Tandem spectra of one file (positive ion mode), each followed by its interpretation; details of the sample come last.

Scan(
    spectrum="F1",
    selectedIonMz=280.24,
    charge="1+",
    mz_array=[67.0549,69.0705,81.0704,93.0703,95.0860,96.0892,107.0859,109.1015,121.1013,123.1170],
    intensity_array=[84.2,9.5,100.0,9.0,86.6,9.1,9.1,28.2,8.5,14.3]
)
Fragments with one fitting formula: 123.1170 C9H15+, 121.1013 C9H13+, 109.1015 C8H13+, 107.0859 C8H11+, 95.0860 C7H11+, 93.0703 C7H9+, 81.0704 C6H9+, 69.0705 C5H9+, 67.0549 C5H7+. Observed at 343 s.

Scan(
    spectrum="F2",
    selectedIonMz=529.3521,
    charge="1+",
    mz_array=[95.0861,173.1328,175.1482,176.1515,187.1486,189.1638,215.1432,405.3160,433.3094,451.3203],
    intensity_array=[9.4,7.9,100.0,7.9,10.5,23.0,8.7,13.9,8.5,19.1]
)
Fragments with one fitting formula: 173.1328 C13H17+, 95.0861 C7H11+. Observed at 344 s.

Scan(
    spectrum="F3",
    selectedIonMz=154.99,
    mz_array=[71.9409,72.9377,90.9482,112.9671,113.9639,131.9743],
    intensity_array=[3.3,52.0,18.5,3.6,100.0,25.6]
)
Reads as inorganic or metal-containing ion. Observed at 344 s.

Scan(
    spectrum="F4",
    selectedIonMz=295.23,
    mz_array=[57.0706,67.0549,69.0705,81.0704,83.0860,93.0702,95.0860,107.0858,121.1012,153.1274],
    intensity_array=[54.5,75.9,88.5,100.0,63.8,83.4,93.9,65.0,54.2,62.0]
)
Fragments with one fitting formula: 95.0860 C7H11+, 93.0702 C7H9+, 83.0860 C6H11+, 81.0704 C6H9+, 69.0705 C5H9+, 67.0549 C5H7+, 57.0706 C4H9+. Observed at 345 s.

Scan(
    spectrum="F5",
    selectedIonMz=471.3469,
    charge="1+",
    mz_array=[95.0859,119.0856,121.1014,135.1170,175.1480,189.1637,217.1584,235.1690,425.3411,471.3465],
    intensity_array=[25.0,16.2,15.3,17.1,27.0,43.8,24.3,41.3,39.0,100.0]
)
Fragments with one fitting formula: 135.1170 C10H15+, 121.1014 C9H13+, 119.0856 C9H11+, 95.0859 C7H11+. Observed at 345 s.

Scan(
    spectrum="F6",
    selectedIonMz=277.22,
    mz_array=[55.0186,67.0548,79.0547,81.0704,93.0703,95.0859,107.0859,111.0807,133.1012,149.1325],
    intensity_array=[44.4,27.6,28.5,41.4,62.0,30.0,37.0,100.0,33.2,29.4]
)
Fragments with one fitting formula: 67.0548 C5H7+. Observed at 345 s.

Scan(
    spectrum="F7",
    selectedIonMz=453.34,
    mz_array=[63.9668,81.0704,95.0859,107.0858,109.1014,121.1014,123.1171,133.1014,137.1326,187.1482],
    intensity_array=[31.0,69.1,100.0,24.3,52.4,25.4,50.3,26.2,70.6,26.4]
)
Fragments with one fitting formula: 137.1326 C10H17+, 133.1014 C10H13+, 123.1171 C9H15+, 121.1014 C9H13+, 109.1014 C8H13+, 107.0858 C8H11+, 95.0859 C7H11+, 81.0704 C6H9+. Observed at 346 s.

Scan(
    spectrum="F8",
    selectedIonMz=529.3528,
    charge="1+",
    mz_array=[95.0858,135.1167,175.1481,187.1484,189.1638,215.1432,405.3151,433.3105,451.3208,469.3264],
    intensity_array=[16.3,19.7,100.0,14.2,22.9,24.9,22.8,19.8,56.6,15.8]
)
Fragments with one fitting formula: 135.1167 C10H15+, 95.0858 C7H11+. Observed at 347 s.

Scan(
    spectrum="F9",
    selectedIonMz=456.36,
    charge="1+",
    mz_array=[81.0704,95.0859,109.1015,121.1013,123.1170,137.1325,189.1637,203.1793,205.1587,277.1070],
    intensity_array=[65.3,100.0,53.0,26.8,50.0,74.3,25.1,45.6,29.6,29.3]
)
Fragments with one fitting formula: 137.1325 C10H17+, 123.1170 C9H15+, 121.1013 C9H13+, 109.1015 C8H13+, 95.0859 C7H11+, 81.0704 C6H9+. Observed at 347 s.

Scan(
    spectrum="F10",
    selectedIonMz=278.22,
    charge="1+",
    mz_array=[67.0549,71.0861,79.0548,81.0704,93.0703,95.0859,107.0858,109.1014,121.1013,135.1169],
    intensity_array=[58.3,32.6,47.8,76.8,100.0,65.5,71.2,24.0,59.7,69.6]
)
Tentative composition C18H29O2+. What was isolated is the M+1 isotope of that ion. Observed at 349 s.

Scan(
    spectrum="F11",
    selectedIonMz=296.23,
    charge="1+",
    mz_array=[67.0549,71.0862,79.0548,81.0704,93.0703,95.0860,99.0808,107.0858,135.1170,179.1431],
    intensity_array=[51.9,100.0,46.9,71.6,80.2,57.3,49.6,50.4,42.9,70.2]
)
Tentatively the lipid FA 18:3;O (C18H30O3, [M+H]+). What was isolated is the M+1 isotope of that ion. Observed at 349 s.

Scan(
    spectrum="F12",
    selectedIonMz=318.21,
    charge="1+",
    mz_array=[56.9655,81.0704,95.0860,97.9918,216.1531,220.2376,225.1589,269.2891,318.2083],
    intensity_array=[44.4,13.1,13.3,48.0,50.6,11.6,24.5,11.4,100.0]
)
Fragments with one fitting formula: 95.0860 C7H11+, 81.0704 C6H9+. Observed at 349 s.

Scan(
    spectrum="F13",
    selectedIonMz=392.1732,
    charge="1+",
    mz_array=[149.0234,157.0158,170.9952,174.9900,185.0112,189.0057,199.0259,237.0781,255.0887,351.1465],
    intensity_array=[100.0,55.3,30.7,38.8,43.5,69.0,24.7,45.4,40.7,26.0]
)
Likely calcium adduct ion: CaC17H28N4O4+. Observed at 350 s.

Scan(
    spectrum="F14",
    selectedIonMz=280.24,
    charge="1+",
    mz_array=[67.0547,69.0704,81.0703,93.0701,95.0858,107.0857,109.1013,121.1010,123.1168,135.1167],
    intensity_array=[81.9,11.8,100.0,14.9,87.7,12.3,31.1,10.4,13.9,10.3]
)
Fragments with one fitting formula: 135.1167 C10H15+, 123.1168 C9H15+, 121.1010 C9H13+, 109.1013 C8H13+, 107.0857 C8H11+, 95.0858 C7H11+, 93.0701 C7H9+, 81.0703 C6H9+, 69.0704 C5H9+, 67.0547 C5H7+. Observed at 350 s.

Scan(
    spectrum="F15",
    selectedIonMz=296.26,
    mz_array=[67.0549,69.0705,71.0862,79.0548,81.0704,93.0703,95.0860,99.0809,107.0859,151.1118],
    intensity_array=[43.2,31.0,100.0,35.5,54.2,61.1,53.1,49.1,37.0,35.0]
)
Fragments with one fitting formula: 151.1118 C10H15O+, 107.0859 C8H11+, 99.0809 C6H11O+, 95.0860 C7H11+, 93.0703 C7H9+, 81.0704 C6H9+, 79.0548 C6H7+, 71.0862 C5H11+, 69.0705 C5H9+, 67.0549 C5H7+. Observed at 352 s.

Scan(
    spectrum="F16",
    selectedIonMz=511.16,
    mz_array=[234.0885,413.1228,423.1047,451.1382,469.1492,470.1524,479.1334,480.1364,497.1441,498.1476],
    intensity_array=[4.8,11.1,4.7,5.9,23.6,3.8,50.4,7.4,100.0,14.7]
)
Not annotated. Observed at 352 s.

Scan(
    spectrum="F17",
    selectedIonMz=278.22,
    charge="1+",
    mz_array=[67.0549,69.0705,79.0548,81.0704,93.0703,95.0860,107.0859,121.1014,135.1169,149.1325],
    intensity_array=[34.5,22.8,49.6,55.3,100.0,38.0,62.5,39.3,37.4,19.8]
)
Tentative composition C18H29O2+. What was isolated is the M+1 isotope of that ion. Observed at 353 s.

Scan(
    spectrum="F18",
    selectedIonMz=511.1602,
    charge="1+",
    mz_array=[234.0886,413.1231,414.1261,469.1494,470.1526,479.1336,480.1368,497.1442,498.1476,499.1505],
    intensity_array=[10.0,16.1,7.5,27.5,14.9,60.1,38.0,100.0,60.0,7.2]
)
Not annotated. Observed at 353 s.

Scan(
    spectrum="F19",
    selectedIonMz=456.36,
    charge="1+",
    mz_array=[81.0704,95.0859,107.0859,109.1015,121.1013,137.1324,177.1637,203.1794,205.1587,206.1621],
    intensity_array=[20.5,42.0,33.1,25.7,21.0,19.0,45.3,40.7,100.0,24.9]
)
Fragments with one fitting formula: 137.1324 C10H17+, 121.1013 C9H13+, 109.1015 C8H13+, 107.0859 C8H11+, 95.0859 C7H11+, 81.0704 C6H9+. Observed at 353 s.

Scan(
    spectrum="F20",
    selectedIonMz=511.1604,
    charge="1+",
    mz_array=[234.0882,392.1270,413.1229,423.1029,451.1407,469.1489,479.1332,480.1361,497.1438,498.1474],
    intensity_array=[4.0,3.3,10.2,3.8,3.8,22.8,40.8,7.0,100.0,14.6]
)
Unknown. Observed at 356 s.

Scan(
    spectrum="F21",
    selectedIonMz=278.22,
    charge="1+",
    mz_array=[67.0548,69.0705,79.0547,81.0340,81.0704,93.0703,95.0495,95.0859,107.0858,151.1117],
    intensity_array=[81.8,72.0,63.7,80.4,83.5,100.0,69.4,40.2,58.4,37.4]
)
Tentative composition C18H29O2+. What was isolated is the M+1 isotope of that ion. Observed at 356 s.

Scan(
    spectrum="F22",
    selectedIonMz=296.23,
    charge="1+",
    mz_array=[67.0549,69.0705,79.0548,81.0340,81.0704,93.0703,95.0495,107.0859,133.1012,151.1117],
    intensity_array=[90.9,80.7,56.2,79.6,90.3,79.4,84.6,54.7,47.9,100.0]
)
Ion formula C18H31O3+; adduct and structure open. What was isolated is the M+1 isotope of that ion. Observed at 356 s.

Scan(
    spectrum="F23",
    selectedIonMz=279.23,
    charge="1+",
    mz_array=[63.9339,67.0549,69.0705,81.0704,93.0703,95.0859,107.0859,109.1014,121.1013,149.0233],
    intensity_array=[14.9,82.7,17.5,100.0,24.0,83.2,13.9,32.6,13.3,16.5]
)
Fragments with one fitting formula: 121.1013 C9H13+, 69.0705 C5H9+, 67.0549 C5H7+. Observed at 359 s.

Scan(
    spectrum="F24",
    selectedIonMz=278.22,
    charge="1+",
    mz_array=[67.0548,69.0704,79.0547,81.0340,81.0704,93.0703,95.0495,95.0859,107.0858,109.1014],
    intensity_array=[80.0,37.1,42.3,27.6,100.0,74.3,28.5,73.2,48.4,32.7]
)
Tentative composition C18H29O2+. What was isolated is the M+1 isotope of that ion. Observed at 360 s.

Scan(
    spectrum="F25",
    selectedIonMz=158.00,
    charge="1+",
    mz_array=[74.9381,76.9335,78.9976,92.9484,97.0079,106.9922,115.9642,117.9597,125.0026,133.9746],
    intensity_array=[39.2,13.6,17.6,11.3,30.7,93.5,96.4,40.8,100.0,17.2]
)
Reads as inorganic or metal-containing ion. A better scan would help confirm this. Observed at 360 s.

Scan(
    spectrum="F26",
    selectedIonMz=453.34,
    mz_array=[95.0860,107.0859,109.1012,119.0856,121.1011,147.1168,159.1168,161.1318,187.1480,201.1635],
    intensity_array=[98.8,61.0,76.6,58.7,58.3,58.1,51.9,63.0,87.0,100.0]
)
Fragments with one fitting formula: 159.1168 C12H15+, 147.1168 C11H15+, 121.1011 C9H13+, 119.0856 C9H11+, 109.1012 C8H13+, 107.0859 C8H11+, 95.0860 C7H11+. Observed at 360 s.

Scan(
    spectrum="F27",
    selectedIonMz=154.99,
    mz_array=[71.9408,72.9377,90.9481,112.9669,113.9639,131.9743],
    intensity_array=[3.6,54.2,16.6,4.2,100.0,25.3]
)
Reads as inorganic or metal-containing ion. Observed at 360 s.

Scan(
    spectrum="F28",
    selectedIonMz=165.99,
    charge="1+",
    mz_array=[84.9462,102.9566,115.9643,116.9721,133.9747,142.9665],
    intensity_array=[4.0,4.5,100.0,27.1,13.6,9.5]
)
Reads as inorganic or metal-containing ion. Observed at 360 s.

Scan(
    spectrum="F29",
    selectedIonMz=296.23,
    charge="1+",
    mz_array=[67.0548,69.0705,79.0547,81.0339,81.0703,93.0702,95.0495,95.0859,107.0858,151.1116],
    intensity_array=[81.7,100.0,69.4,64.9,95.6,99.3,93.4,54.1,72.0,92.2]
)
Tentatively the lipid FA 18:3;O (C18H30O3, [M+H]+). What was isolated is the M+1 isotope of that ion. Observed at 361 s.

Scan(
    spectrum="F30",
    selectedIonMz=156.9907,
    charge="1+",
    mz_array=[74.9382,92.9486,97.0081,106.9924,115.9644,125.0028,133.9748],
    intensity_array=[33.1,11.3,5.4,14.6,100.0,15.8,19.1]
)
Reads as inorganic or metal-containing ion. A better scan would help confirm this. Observed at 364 s.

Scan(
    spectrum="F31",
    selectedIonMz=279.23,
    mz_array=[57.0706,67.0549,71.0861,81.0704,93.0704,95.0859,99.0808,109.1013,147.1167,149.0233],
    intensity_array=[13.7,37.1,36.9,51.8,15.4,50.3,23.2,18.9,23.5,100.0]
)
Fragments with one fitting formula: 147.1167 C11H15+, 109.1013 C8H13+, 99.0808 C6H11O+, 71.0861 C5H11+, 67.0549 C5H7+. Observed at 366 s.

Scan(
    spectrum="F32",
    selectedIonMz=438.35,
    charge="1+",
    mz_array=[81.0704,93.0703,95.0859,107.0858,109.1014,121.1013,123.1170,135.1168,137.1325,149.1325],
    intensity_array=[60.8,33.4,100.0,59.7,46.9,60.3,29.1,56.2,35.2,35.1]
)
Fragments with one fitting formula: 149.1325 C11H17+, 137.1325 C10H17+, 135.1168 C10H15+, 123.1170 C9H15+, 121.1013 C9H13+, 109.1014 C8H13+, 107.0858 C8H11+, 95.0859 C7H11+, 93.0703 C7H9+, 81.0704 C6H9+. Observed at 367 s.

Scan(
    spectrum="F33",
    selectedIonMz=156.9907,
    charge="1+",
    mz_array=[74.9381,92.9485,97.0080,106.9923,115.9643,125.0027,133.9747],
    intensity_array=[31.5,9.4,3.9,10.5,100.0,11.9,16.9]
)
Reads as inorganic or metal-containing ion. A better scan would help confirm this. Observed at 368 s.

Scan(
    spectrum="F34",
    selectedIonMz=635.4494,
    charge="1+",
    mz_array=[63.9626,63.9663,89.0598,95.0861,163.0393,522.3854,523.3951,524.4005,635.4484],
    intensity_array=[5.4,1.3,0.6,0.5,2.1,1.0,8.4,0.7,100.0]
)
Fragments with one fitting formula: 95.0861 C7H11+, 89.0598 C4H9O2+. Observed at 368 s.

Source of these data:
Species: Euphorbiaceae
Mass spectrometer: Q-Exactive Plus
Preparation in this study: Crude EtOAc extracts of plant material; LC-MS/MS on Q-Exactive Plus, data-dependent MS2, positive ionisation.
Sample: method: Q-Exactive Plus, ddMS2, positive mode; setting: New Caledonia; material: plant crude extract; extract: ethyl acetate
Dataset: New Caledonian Euphorbiaceae part2
Repository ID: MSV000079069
